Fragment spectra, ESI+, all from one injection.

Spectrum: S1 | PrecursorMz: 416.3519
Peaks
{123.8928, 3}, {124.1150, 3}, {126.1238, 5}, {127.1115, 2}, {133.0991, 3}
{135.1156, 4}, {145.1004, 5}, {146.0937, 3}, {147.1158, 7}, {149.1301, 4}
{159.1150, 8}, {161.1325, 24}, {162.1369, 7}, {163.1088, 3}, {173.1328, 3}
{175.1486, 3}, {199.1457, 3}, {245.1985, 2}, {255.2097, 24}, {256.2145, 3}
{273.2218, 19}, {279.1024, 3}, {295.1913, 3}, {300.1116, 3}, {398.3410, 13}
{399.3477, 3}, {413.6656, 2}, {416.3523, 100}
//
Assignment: [M+H]+ of C27H45NO2; probably Tomatidine, CC1CCC2(NC1)OC1CC3C4CCC5CC(O)CCC5(C)C4CCC3(C)C1C2C or a near isomer. RT 406 s.
Candidates for C27H45NO2 [M+H]+, with the chance of each: Tomatidine, CC1CCC2(NC1)OC1CC3C4CCC5CC(O)CCC5(C)C4CCC3(C)C1C2C 0.47 | CC1=C(CCC(C)CN)OC2CC3C4CCC5CC(O)CCC5(C)C4CCC3(C)C12 0.13 | COC1CCC2C(CCC3C2CCC2(C)C3CC3OC4(CCC(C)CN4)C(C)C32)C1 0.06 | CC1CCC2(NC1)OC1CC3C4CCC5CCCCC5(C)C4CCC3(C)C1(O)C2C (in silico) 0.03 | other 0.31
Assigned peaks: 416.3523 = precursor | 398.3410 = C27H44NO+ (loss of H2O) | 273.2218 = C19H29O+ (loss of C8H17NO) | 255.2097 = C19H27+ (loss of C8H19NO2) | 199.1457 = C15H19+ | 175.1486 = C13H19+ | 173.1328 = C13H17+ | 161.1325 = C12H17+ | 159.1150 = C12H15+ | 149.1301 = C11H17+ | 147.1158 = C11H15+ | 145.1004 = C11H13+ | 135.1156 = C10H15+ | 133.0991 = C10H13+ | 127.1115 = C8H15O+

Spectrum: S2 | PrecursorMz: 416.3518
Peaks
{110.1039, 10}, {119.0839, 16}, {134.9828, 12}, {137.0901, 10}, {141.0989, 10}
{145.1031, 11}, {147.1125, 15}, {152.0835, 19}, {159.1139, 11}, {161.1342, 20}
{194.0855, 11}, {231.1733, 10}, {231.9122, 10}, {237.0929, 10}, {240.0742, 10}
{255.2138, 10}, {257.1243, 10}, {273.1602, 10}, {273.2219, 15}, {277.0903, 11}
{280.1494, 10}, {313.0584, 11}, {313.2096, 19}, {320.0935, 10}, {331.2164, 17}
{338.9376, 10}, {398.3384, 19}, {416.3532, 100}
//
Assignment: Ion formula probably C27H46NO2+. RT 411 s.

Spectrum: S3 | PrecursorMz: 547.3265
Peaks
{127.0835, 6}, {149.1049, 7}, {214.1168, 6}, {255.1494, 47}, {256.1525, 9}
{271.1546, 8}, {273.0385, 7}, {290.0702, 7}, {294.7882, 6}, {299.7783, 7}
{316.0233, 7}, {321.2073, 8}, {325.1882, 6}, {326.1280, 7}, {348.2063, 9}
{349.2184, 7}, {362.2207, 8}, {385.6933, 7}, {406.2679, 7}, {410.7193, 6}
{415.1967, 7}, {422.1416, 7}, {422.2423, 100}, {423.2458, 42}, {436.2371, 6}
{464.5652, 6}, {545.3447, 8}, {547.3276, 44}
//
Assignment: Likely formula C32H42N4O4 ([M+H]+, ion C32H43N4O4+). This scan alone may not settle the call. RT 412 s.
Assigned peaks: 547.3276 = precursor | 436.2371 = C29H30N3O+ (loss of C3H13NO3) | 415.1967 = C26H27N2O3+ (loss of C6H16N2O) | 362.2207 = C23H28N3O+ (loss of C9H15NO3) | 348.2063 = C22H26N3O+ (loss of C10H17NO3) | 271.1546 = C15H19N4O+ | 255.1494 = C16H19N2O+ | 214.1168 = C9H16N3O3+ | 149.1049 = C9H13N2+

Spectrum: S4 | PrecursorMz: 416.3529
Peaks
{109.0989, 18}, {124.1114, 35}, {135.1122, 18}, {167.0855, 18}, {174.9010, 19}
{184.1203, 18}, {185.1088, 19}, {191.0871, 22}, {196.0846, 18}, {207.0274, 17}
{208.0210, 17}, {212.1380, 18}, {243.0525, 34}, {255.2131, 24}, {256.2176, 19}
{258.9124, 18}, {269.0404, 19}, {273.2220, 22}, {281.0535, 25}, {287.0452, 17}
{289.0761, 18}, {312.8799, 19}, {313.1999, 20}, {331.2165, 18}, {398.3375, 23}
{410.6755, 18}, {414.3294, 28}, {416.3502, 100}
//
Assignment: Ion formula probably C27H46NO2+. Some main peaks are unassigned, so the spectrum may be mixed. RT 416 s.

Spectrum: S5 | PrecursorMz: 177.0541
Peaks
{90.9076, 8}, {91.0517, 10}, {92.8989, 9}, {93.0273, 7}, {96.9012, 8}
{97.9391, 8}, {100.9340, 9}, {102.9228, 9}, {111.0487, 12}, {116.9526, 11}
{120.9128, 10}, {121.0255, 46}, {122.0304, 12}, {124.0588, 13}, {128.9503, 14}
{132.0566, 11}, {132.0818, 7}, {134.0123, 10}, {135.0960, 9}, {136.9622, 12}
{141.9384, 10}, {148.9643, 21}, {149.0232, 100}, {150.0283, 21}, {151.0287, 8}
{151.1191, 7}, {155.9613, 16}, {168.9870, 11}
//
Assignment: Ion formula probably C10H9O3+. Some main peaks are unassigned, so the spectrum may be mixed. RT 417 s.

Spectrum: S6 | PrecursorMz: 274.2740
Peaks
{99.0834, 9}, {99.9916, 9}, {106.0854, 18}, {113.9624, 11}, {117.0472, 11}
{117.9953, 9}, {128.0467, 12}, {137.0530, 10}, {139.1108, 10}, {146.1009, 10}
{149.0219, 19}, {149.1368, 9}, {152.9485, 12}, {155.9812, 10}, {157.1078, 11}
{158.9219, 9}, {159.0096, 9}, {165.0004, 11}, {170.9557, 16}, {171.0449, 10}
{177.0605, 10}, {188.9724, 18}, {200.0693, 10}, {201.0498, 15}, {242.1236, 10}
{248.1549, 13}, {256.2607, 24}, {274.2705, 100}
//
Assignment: Ion formula probably C16H36NO2+. Some main peaks are unassigned, so the spectrum may be mixed. RT 418 s.

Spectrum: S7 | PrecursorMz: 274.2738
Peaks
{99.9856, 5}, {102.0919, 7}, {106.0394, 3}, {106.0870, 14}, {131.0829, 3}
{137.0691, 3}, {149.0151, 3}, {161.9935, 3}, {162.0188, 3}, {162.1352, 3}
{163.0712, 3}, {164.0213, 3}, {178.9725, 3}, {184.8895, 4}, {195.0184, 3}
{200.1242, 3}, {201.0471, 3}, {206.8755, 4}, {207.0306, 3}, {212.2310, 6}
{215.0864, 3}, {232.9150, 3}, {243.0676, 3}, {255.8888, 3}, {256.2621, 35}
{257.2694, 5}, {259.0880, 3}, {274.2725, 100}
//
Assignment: Ion formula probably C16H36NO2+. RT 419 s.
Candidates, with the chance of each: Palmitic acid, CCCCCCCCCCCCCCCC(=O)O as [M+NH4]+ 0.28 | Lauryldiethanolamine, CCCCCCCCCCCCN(CCO)CCO as [M+H]+ 0.03 | other 0.69
Assigned peaks: 274.2725 = precursor | 256.2621 = C16H34NO+ (loss of H2O) | 106.0870 = C4H12NO2+ (loss of C12H24) | 102.0919 = C5H12NO+ (loss of C11H24O)

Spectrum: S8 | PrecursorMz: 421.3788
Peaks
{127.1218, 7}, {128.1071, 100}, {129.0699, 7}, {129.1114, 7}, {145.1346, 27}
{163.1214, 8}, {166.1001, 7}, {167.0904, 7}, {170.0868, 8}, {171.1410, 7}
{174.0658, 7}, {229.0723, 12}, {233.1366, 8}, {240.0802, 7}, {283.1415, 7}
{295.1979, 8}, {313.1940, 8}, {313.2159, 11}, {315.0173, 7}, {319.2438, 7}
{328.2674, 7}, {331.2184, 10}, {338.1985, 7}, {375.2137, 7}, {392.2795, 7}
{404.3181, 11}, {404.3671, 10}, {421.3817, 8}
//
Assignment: Fragments with one fitting formula: 145.1346 C7H17N2O+, 127.1218 C7H15N2+. Candidate ion formulas, none certain: C26H49N2O2+ 0.21. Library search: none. RT 441 s.

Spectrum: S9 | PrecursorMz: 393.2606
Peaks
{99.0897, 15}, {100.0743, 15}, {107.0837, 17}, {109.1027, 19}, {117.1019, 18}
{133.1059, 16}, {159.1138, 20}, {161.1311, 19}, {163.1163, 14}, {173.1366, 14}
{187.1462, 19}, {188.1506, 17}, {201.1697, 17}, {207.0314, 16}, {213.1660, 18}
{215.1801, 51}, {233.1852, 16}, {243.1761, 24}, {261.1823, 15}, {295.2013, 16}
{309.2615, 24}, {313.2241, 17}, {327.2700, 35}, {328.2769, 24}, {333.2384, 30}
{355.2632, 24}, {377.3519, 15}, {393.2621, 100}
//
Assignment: Ion formula probably C23H37O5+. This scan alone may not settle the call. RT 444 s.

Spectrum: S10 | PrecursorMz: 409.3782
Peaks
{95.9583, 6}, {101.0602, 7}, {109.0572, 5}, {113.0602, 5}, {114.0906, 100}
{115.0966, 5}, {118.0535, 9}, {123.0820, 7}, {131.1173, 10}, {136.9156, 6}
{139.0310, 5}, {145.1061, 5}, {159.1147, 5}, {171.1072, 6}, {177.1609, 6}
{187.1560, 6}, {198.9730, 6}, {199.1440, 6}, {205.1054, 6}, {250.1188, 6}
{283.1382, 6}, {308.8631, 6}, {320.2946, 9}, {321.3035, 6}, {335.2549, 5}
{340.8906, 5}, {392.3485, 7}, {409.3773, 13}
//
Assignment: Candidate ion formulas, none certain: C25H49N2O2+ 0.78. The first would be C25H48N2O2 as [M+H]+. If C25H49N2O2+: main product ions: 392.3485 C25H46NO2+, 320.2946 C21H38NO+, 199.1440 C10H19N2O2+, 159.1147 C12H15+, 131.1173 C6H15N2O+, 114.0906 C6H12NO+, 113.0602 C6H9O2+, 101.0602 C5H9O2+. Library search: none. RT 447 s.

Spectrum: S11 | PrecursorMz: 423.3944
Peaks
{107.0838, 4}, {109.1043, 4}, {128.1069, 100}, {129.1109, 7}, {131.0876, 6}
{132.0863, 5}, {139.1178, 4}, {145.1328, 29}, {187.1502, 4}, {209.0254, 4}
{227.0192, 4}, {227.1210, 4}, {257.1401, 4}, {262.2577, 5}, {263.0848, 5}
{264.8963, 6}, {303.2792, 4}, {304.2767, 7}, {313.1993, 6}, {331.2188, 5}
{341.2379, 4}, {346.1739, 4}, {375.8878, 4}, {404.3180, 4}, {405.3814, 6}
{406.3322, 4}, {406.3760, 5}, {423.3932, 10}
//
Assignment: Ion formula probably C26H51N2O2+. RT 450 s.
Assigned peaks: 423.3932 = precursor | 405.3814 = C26H49N2O+ (loss of H2O) | 145.1328 = C7H17N2O+ | 128.1069 = C7H14NO+

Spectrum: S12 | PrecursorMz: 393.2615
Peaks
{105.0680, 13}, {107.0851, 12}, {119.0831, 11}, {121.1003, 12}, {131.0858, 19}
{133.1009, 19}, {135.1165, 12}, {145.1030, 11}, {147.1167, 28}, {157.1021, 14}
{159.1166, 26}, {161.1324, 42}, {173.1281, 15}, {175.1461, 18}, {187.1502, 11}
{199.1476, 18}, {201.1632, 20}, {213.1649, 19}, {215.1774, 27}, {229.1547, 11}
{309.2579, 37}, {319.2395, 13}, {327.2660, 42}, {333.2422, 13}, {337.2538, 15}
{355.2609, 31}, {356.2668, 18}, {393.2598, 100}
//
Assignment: Ion formula probably C21H38NaO5+. RT 454 s.
Assigned peaks: 393.2598 = precursor | 229.1547 = C14H22NaO+ (loss of C7H16O4) | 213.1649 = C16H21+ (loss of C5H17NaO5) | 201.1632 = C15H21+ (loss of C6H17NaO5) | 199.1476 = C15H19+ (loss of C6H19NaO5) | 161.1324 = C12H17+ | 159.1166 = C12H15+ | 157.1021 = C12H13+ | 147.1167 = C11H15+ | 135.1165 = C10H15+ | 133.1009 = C10H13+ | 131.0858 = C10H11+ | 121.1003 = C9H13+ | 107.0851 = C8H11+

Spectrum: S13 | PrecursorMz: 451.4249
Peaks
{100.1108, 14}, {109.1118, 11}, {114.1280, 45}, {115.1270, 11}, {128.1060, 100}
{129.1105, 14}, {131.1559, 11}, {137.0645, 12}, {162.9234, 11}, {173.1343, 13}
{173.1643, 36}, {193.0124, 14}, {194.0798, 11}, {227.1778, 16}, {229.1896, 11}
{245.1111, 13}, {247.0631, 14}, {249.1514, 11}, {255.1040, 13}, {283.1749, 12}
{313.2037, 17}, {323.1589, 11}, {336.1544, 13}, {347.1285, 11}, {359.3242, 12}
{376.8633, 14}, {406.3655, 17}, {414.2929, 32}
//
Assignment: Mass differences fit C2H7N to 406.3655. Fragments with one fitting formula: 114.1280 C7H16N+, 100.1108 C6H14N+. Candidate ion formulas, none certain: C28H55N2O2+ 0.13. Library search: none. RT 459 s.

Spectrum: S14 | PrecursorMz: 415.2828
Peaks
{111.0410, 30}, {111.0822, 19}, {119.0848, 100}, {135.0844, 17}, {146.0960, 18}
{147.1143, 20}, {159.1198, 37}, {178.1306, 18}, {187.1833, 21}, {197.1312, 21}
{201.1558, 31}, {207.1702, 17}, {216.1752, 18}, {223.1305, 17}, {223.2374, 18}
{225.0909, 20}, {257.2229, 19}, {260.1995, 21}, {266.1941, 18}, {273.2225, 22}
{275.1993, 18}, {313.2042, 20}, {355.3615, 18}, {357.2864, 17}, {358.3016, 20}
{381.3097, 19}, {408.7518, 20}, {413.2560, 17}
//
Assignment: Ion formula C24H40NaO4+; adduct and structure open. This scan alone may not settle the call. Some main peaks are unassigned, so the spectrum may be mixed. RT 465 s.

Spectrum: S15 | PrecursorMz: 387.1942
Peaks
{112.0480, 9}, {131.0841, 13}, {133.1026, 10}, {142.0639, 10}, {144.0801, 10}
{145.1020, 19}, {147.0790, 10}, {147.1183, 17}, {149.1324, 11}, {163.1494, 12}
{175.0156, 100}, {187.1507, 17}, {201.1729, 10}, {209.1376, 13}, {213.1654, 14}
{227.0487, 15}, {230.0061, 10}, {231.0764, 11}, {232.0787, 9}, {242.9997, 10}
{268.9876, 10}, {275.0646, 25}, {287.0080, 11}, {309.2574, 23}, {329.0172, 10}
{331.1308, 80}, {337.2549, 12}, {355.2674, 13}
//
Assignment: Ion formula probably C21H27N2O5+. This scan alone may not settle the call. RT 476 s.
Assigned peaks: 331.1308 = C17H19N2O5+ (loss of C4H8) | 275.0646 = C13H11N2O5+ (loss of C8H16) | 231.0764 = C12H11N2O3+ (loss of C9H16O2) | 209.1376 = C9H21O5+ (loss of C12H6N2) | 149.1324 = C11H17+ | 147.0790 = C10H11O+ | 145.1020 = C11H13+ | 144.0801 = C10H10N+ | 142.0639 = C10H8N+ | 131.0841 = C10H11+

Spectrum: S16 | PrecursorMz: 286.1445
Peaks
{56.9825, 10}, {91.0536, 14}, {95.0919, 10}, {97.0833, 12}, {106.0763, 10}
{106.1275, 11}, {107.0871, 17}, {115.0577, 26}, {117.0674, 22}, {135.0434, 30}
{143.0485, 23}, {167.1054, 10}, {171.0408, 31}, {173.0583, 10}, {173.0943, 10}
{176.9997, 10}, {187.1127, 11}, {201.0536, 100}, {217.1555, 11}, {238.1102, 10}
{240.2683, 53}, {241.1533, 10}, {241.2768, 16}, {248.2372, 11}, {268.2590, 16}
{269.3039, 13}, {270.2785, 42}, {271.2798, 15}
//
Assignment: Ion formula C17H20NO3+; adduct and structure open. Some main peaks are unassigned, so the spectrum may be mixed. RT 477 s.

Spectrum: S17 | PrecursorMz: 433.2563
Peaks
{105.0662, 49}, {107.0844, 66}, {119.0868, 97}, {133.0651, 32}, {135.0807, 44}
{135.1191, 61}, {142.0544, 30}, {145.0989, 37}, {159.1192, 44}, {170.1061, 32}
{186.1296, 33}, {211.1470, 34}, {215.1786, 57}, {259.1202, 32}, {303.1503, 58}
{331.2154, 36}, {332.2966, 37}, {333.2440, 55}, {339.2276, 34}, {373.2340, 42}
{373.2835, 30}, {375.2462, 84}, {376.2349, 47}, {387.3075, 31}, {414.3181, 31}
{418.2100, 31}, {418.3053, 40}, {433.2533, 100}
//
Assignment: Ion formula probably C25H37O6+. Some main peaks are unassigned, so the spectrum may be mixed. RT 478 s.

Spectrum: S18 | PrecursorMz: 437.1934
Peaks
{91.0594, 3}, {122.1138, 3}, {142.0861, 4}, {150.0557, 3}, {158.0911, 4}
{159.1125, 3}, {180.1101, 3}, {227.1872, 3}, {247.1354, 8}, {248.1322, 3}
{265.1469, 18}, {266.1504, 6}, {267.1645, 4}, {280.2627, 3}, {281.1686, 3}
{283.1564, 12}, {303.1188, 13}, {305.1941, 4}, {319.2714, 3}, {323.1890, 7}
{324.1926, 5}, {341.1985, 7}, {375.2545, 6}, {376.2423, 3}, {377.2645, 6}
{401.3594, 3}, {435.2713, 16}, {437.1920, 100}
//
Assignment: Ion formula probably C24H30NaO6+. Another ion of the same compound would help confirm this. RT 481 s.

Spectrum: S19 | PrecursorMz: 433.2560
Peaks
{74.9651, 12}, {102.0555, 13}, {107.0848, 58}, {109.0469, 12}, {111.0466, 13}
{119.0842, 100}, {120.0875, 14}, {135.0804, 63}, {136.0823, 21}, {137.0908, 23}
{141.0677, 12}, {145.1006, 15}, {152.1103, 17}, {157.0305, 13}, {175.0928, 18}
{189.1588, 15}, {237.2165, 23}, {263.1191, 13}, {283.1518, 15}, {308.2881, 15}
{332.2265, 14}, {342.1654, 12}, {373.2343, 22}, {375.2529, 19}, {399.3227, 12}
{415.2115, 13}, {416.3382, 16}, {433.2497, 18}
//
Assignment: Ion formula probably C23H38NaO6+. This scan alone may not settle the call. RT 495 s.
Assigned peaks: 433.2497 = precursor | 237.2165 = C14H30NaO+ (loss of C9H8O5) | 145.1006 = C11H13+ | 135.0804 = C9H11O+ | 107.0848 = C8H11+

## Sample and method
Organism: Homo sapiens
MS platform: maXis
Study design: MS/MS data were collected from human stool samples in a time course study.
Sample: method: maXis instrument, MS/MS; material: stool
Project: Human Stool Study from Human Stool
